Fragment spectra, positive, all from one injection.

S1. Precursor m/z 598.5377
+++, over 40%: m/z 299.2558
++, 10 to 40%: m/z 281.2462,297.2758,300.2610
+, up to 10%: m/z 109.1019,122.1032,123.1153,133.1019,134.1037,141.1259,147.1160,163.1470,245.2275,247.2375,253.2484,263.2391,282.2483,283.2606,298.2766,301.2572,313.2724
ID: Fragments with one fitting formula: 133.1019 C10H13+, 109.1019 C8H13+. RT = 821 s

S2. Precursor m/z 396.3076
+++, over 40%: m/z 269.2253 [C20H29+ (loss of C3H13NO4)],287.2350 [C20H31O+ (loss of C3H11NO3)],379.2820 [C23H39O4+ (loss of NH3)]
++, 10 to 40%: m/z 105.0701 [C8H9+],107.0867 [C8H11+],119.0838 [C9H11+],131.0836,133.0996 [C10H13+],135.0767,143.0830,145.1005 [C11H13+],147.1154 [C11H15+],161.1300,175.1095,175.1483 [C13H19+],177.1635 [C13H21+],185.1293,189.1636 [C14H21+],191.1793 [C14H23+],203.1783 [C15H23+ (loss of C8H19NO4)],204.1797,205.1937 [C15H25+ (loss of C8H17NO4)],243.2082,245.2249 [C18H29+ (loss of C5H13NO4)],259.2398 [C19H31+ (loss of C4H11NO4)],270.2270,288.2367,380.2878
ID: Tentatively the lipid MG 20:4 (C23H38O4, [M+NH4]+). RT = 571 s

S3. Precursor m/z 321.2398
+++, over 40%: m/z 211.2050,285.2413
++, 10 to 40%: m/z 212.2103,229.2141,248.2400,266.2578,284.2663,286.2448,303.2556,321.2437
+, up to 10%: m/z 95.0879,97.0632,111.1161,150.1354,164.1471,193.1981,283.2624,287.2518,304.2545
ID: Fragments with one fitting formula: 111.1161 C8H15+. Formula candidates: C20H33O3+ (39% of fragment height). RT = 549 s

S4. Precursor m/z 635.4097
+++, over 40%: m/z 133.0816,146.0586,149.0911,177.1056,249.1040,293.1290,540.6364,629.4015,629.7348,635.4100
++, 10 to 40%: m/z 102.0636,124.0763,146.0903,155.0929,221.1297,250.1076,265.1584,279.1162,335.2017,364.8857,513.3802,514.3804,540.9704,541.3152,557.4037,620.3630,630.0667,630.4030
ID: Fragments with one fitting formula: 149.0911 C5H13N2O3+, 124.0763 C7H10NO+. RT = 746 s

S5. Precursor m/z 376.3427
+++, over 40%: m/z 267.2693 [C18H35O+ (loss of C3H11NO3)],341.3065 [C21H41O3+ (loss of H2O + NH3)]
++, 10 to 40%: m/z 342.3088,359.3167 [C21H43O4+ (loss of NH3)]
+, up to 10%: m/z 109.1023 [C8H13+],137.1367,249.2582 [C18H33+ (loss of C3H13NO4)],268.2708,285.2786 [C18H37O2+ (loss of C3H9NO2)],360.3173
ID: Likely the lipid MG 18:0 (C21H42O4, [M+NH4]+). RT = 654 s

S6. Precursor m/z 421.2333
+++, over 40%: m/z 421.2339 [precursor]
++, 10 to 40%: m/z 321.1406 [C12H27NaO6P+ (loss of C6H12O)]
+, up to 10%: m/z 146.9814 [C2H5NaO4P+],221.0553
ID: Likely Tri(butoxyethyl)phosphate, CCCCOCCOP(=O)(OCCOCCCC)OCCOCCCC (C18H39O7P, [M+Na]+). RT = 511 s.
Chance of each structure for C18H39O7P [M+Na]+: 93% Tri(butoxyethyl)phosphate, CCCCOCCOP(=O)(OCCOCCCC)OCCOCCCC | 7% none of these

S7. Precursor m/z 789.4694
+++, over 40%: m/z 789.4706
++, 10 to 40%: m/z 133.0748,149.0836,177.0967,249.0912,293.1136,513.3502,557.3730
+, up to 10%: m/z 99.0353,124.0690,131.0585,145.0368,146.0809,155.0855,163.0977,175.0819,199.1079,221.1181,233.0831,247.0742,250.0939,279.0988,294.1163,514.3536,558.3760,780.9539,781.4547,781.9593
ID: Fragments with one fitting formula: 155.0855 C12H11+, 146.0809 C6H12NO3+. RT = 757 s

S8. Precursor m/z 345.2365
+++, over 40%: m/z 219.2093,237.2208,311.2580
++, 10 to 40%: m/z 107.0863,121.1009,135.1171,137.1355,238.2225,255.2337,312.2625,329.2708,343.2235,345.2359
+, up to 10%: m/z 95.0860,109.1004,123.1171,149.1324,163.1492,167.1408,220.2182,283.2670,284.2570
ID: Fragments with one fitting formula: 149.1324 C11H17+, 135.1171 C10H15+, 123.1171 C9H15+, 121.1009 C9H13+, 107.0863 C8H11+, 95.0860 C7H11+. RT = 556 s

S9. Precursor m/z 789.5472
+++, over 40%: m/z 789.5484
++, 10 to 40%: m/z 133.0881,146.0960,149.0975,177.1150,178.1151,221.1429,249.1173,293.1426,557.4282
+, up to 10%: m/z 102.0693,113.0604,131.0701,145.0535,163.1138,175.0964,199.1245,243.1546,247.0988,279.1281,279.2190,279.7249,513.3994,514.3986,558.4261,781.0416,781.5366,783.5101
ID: Fragments with one fitting formula: 146.0960 C10H12N+, 113.0604 C6H9O2+. RT = 755 s

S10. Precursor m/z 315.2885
+++, over 40%: m/z 247.2406 [C18H31+ (loss of CH8O3)],265.2522 [C18H33O+ (loss of CH6O2)],297.2769 [C19H37O2+ (loss of H2O)]
++, 10 to 40%: m/z 107.0837,109.1036,135.1151 [C10H15+ (loss of C9H24O3)],139.1084,149.1322 [C11H17+ (loss of C8H22O3)],163.1465 [C12H19+ (loss of C7H20O3)],248.2442,266.2534
+, up to 10%: m/z 95.0817,111.0821,121.0996 [C9H13+ (loss of C10H26O3)],123.1157 [C9H15+ (loss of C10H24O3)],125.0978,129.0880,137.1308 [C10H17+ (loss of C9H22O3)],143.1068 [C8H15O2+ (loss of C11H24O)],151.1454,153.1213,165.1629 [C12H21+ (loss of C7H18O3)],171.1376 [C10H19O2+ (loss of C9H20O)],181.1535,185.1522 [C11H21O2+ (loss of C8H18O)],209.1879,228.1973,298.2848
ID: Tentatively methyl 11-hydroxyoctadecanoate, CCCCCCCC(O)CCCCCCCCCC(=O)OC or a related isomer (C19H38O3, [M+H]+). Class: Fatty Acyls. RT = 617 s.
Chance of each structure for C19H38O3 [M+H]+: 15% methyl 10-hydroxyoctadecanoate, CCCCCCCCC(O)CCCCCCCCC(=O)OC | 11% methyl 11-hydroxyoctadecanoate, CCCCCCCC(O)CCCCCCCCCC(=O)OC | 9% Methyl 12-hydroxyoctadecanoate, CCCCCCC(O)CCCCCCCCCCC(=O)OC | 9% methyl 13-hydroxyoctadecanoate, CCCCCC(O)CCCCCCCCCCCC(=O)OC | 9% methyl (9R)-9-hydroxyoctadecanoate, CCCCCCCCCC(O)CCCCCCCC(=O)OC | 47% none of these

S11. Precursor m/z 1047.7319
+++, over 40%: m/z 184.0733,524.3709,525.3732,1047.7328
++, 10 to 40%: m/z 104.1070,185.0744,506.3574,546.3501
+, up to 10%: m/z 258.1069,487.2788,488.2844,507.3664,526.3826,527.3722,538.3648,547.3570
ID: The ion is C52H109N2O14P2+. Some main peaks are unassigned, so the spectrum may be mixed. RT = 530 s

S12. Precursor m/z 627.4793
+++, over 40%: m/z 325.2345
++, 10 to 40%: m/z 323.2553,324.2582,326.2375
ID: Tentative composition C34H68NaO8+. RT = 544 s

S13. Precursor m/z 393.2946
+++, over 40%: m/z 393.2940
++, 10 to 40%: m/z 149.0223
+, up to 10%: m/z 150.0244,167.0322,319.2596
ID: Likely formula C22H42O4 ([M+Na]+, ion C22H42NaO4+). RT = 703 s

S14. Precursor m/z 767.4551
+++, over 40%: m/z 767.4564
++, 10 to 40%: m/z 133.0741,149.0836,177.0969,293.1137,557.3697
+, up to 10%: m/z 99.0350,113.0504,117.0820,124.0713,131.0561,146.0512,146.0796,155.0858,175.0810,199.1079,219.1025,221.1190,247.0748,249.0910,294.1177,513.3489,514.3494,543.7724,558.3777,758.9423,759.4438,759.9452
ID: Fragments with one fitting formula: 155.0858 C12H11+, 146.0796 C6H12NO3+. RT = 757 s

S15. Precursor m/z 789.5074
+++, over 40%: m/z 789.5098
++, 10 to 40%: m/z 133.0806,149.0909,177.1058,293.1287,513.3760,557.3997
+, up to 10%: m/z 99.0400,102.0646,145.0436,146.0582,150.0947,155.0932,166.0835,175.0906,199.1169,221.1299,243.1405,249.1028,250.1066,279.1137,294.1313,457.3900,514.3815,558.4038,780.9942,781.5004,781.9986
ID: Fragments with one fitting formula: 149.0909 C5H13N2O3+, 102.0646 C3H8N3O+. RT = 756 s

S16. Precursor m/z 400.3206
+++, over 40%: m/z 271.2430 [C20H31+ (loss of C6H11NO2)],289.2503 [C20H33O+ (loss of C6H9NO)],381.3019,400.3212 [precursor]
++, 10 to 40%: m/z 121.0657 [C8H9O+],121.1046,135.1165 [C10H15+],163.1468 [C12H19+],173.1344,175.1446,177.1635 [C13H21+],191.1767,205.2010,290.2588,363.2904
ID: Tentative composition C26H42NO2+. RT = 593 s

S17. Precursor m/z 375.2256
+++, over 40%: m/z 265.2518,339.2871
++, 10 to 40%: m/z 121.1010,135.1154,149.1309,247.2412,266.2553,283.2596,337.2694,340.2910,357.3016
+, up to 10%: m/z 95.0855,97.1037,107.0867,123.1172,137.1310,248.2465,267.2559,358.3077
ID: Fragments with one fitting formula: 123.1172 C9H15+, 121.1010 C9H13+, 107.0867 C8H11+, 95.0855 C7H11+. RT = 616 s

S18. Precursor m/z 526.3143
+++, over 40%: m/z 184.0735 [C5H15NO4P+],341.3050 [C21H41O3+ (loss of C3H8NO6P)]
++, 10 to 40%: m/z 342.3062,421.2720 [C21H42O6P+ (loss of C3H7NO3)],524.3725
+, up to 10%: m/z 98.9840,106.0487,124.9995 [C2H6O4P+],155.0090 [C3H8O5P+],173.0192,185.0754,186.0784,260.0504,267.2667,354.3017 [C21H40NO3+ (loss of C3H9O6P)],355.3058,422.2735,508.2995 [C24H47NO8P+ (loss of H2O)],526.3157 [precursor]
ID: Tentatively the lipid LPS 18:0 (C24H48NO9P, [M+H]+). RT = 520 s

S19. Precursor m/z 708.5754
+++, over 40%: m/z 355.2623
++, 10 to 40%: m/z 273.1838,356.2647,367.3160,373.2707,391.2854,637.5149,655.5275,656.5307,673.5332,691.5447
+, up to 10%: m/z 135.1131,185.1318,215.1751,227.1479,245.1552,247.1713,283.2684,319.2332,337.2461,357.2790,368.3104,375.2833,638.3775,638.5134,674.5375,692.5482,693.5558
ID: Losses from the precursor: NH3 to 691.5447, H2O + NH3 to 673.5332. RT = 684 s

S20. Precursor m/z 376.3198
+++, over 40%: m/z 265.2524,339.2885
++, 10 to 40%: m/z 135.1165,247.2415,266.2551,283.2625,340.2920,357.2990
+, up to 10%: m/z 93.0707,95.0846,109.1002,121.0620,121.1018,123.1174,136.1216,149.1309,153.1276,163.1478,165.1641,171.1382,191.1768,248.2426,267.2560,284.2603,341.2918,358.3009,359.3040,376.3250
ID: Formula candidates: C24H42NO2+ (74% of fragment height). If right, neutral C24H41NO2, [M+H]+. Under C24H42NO2+: assigned ions: 283.2625 C18H35O2+, 265.2524 C18H33O+, 247.2415 C18H31+, 163.1478 C12H19+, 149.1309 C11H17+, 135.1165 C10H15+, 121.1018 C9H13+, 109.1002 C8H13+, 95.0846 C7H11+. RT = 614 s

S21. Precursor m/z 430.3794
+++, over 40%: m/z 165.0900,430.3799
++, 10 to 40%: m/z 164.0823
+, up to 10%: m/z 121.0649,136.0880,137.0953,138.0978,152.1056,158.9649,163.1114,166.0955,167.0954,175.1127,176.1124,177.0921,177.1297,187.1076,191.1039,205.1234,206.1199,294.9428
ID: Formula candidates: C27H48N3O+ (56% of fragment height). RT = 830 s

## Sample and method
Sample origin: Homo sapiens
MS platform: maXis
Study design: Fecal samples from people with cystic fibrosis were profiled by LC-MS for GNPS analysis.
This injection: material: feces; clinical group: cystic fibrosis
Study: CF Fecal study
MassIVE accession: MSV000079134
